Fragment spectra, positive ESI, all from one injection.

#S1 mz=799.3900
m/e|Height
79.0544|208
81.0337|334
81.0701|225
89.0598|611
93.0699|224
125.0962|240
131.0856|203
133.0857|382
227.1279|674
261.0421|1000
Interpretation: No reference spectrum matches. No confident formula. Low-mass fragments fit 133.0857 C6H13O3+, 131.0856 C10H11+, 125.0962 C8H13O+, 93.0699 C7H9+, 89.0598 C4H9O2+, 81.0701 C6H9+, 81.0337 C5H5O+, 79.0544 C6H7+. Eluted at 6.0 min.

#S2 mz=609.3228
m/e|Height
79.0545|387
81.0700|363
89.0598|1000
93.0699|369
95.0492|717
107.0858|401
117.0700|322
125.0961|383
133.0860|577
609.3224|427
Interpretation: Ion formula probably C30H50NaO11+. Eluted at 6.0 min.
Peak assignments: 79.0545: C6H7+; 81.0700: C6H9+; 89.0598: C4H9O2+; 93.0699: C7H9+; 95.0492: C6H7O+; 107.0858: C8H11+; 117.0700: C9H9+; 125.0961: C8H13O+; 133.0860: C6H13O3+; 609.3224: C30H50NaO11+ precursor

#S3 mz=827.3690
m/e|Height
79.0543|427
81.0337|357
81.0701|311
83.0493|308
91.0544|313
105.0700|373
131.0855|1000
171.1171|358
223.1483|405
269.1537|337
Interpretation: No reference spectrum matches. No confident formula. Low-mass fragments fit 171.1171 C13H15+, 131.0855 C10H11+, 105.0700 C8H9+, 91.0544 C7H7+, 83.0493 C5H7O+, 81.0701 C6H9+, 81.0337 C5H5O+, 79.0543 C6H7+. Eluted at 6.3 min.

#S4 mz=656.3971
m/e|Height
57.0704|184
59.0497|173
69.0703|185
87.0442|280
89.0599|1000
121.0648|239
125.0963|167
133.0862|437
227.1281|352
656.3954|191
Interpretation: Ion formula probably C32H59NNaO11+. This ion alone may not settle the call. Estimated probability 0.71. Eluted at 6.4 min.
Peak assignments: 57.0704: C4H9+; 59.0497: C3H7O+; 69.0703: C5H9+; 87.0442: C4H7O2+; 89.0599: C4H9O2+; 121.0648: C8H9O+; 125.0963: C8H13O+; 133.0862: C6H13O3+; 227.1281: C12H19O4+; 656.3954: C32H59NNaO11+ precursor

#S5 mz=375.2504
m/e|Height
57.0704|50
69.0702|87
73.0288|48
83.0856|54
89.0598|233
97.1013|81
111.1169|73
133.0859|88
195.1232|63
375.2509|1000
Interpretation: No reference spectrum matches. No confident formula. Low-mass fragments fit 133.0859 C6H13O3+, 111.1169 C8H15+, 97.1013 C7H13+, 89.0598 C4H9O2+, 83.0856 C6H11+, 73.0288 C3H5O2+, 69.0702 C5H9+, 57.0704 C4H9+. Eluted at 7.0 min.

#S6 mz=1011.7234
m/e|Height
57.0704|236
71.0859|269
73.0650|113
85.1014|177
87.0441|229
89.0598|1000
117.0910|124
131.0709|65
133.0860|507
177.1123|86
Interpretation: Ion formula probably C49H104NO19+. What was isolated is the M+1 isotope of that ion. Estimated probability 0.66. Eluted at 7.1 min.

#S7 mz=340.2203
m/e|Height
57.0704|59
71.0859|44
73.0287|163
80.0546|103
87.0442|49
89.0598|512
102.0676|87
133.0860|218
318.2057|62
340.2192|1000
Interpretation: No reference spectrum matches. No confident formula. Low-mass fragments fit 133.0860 C6H13O3+, 89.0598 C4H9O2+, 87.0442 C4H7O2+, 73.0287 C3H5O2+, 71.0859 C5H11+, 57.0704 C4H9+. Eluted at 7.2 min.

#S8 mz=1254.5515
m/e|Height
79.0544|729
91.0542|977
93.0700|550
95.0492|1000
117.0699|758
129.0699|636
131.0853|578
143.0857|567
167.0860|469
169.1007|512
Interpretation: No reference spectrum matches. No confident formula. Low-mass fragments fit 169.1007 C13H13+, 143.0857 C11H11+, 131.0853 C10H11+, 129.0699 C10H9+, 117.0699 C9H9+, 95.0492 C6H7O+, 93.0700 C7H9+, 91.0542 C7H7+, 79.0544 C6H7+. Eluted at 7.3 min.

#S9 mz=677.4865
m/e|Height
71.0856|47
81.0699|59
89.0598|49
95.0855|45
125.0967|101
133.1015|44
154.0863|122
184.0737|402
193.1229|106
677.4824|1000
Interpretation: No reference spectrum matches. Formula candidates: C35H70N2O8P+ (93% of fragment height). Low-mass fragments fit 154.0863 C8H12NO2+, 133.1015 C10H13+, 125.0967 C8H13O+, 95.0855 C7H11+, 89.0598 C4H9O2+, 81.0699 C6H9+, 71.0856 C5H11+. Eluted at 7.4 min.

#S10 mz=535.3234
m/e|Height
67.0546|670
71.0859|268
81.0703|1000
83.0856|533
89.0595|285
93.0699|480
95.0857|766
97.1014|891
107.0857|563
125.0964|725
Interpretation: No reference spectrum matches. Formula candidates: C28H48NaO8+ (96% of fragment height); C25H47N2O10+ (96% of fragment height). Low-mass fragments fit 125.0964 C8H13O+, 107.0857 C8H11+, 97.1014 C7H13+, 95.0857 C7H11+, 93.0699 C7H9+, 89.0595 C4H9O2+, 83.0856 C6H11+, 81.0703 C6H9+, 71.0859 C5H11+, 67.0546 C5H7+. Eluted at 7.5 min.

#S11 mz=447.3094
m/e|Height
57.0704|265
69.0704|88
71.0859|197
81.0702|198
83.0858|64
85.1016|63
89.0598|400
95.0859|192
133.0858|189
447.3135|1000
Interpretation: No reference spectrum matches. No confident formula. Low-mass fragments fit 133.0858 C6H13O3+, 95.0859 C7H11+, 89.0598 C4H9O2+, 85.1016 C6H13+, 83.0858 C6H11+, 81.0702 C6H9+, 71.0859 C5H11+, 69.0704 C5H9+, 57.0704 C4H9+. Eluted at 7.6 min.

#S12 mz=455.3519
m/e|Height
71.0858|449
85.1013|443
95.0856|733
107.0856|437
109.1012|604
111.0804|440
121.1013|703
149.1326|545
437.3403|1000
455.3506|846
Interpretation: Ion C30H47O3+, likely [M+H]+ of C30H46O3; structure open. Estimated probability 0.78. Eluted at 8.3 min.
Peak assignments: 71.0858: C5H11+; 85.1013: C6H13+; 95.0856: C7H11+; 107.0856: C8H11+; 109.1012: C8H13+; 111.0804: C7H11O+; 121.1013: C9H13+; 149.1326: C11H17+; 437.3403: C30H45O2+; 455.3506: C30H47O3+ precursor

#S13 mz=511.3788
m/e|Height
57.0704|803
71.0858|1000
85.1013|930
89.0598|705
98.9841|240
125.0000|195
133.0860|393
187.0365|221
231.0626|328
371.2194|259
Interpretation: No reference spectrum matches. No confident formula. Low-mass fragments fit 133.0860 C6H13O3+, 89.0598 C4H9O2+, 85.1013 C6H13+, 71.0858 C5H11+, 57.0704 C4H9+. Eluted at 8.4 min.

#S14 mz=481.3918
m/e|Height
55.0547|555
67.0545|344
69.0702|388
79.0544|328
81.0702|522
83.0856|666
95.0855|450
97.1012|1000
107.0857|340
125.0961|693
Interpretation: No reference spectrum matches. No confident formula. Low-mass fragments fit 125.0961 C8H13O+, 107.0857 C8H11+, 97.1012 C7H13+, 95.0855 C7H11+, 83.0856 C6H11+, 81.0702 C6H9+, 79.0544 C6H7+, 69.0702 C5H9+, 67.0545 C5H7+, 55.0547 C4H7+. Eluted at 8.6 min.

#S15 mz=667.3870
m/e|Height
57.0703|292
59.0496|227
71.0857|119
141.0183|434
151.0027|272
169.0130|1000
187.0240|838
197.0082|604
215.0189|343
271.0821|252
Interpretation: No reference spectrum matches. No confident formula. Low-mass fragments fit 71.0857 C5H11+, 59.0496 C3H7O+, 57.0703 C4H9+. Eluted at 8.8 min.

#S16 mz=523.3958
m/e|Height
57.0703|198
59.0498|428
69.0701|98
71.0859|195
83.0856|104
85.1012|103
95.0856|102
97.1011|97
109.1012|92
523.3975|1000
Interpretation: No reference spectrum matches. Formula candidates: C29H56NaO6+ (89% of fragment height). Low-mass fragments fit 109.1012 C8H13+, 97.1011 C7H13+, 95.0856 C7H11+, 85.1012 C6H13+, 83.0856 C6H11+, 71.0859 C5H11+, 69.0701 C5H9+, 59.0498 C3H7O+, 57.0703 C4H9+. Eluted at 8.9 min.

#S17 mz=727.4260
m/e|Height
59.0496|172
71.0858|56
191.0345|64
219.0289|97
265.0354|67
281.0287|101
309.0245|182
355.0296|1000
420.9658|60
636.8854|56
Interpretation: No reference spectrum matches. Formula candidates: C38H63O13+ (72% of fragment height). If right, neutral C38H62O13, [M+H]+. Under C38H63O13+: main product ions: 355.0296 C14H11O11+, 309.0245 C13H9O9+, 281.0287 C12H9O8+, 265.0354 C12H9O7+, 219.0289 C11H7O5+, 191.0345 C10H7O4+, 71.0858 C5H11+, 59.0496 C3H7O+. Eluted at 9.4 min.

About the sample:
Mass spectrometer: Q Exactive
Study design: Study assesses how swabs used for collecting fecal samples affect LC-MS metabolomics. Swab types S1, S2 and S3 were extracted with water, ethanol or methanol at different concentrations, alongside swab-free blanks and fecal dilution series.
Run type: blank
Method: C18 RP-UHPLC Q Exactive positive
Project: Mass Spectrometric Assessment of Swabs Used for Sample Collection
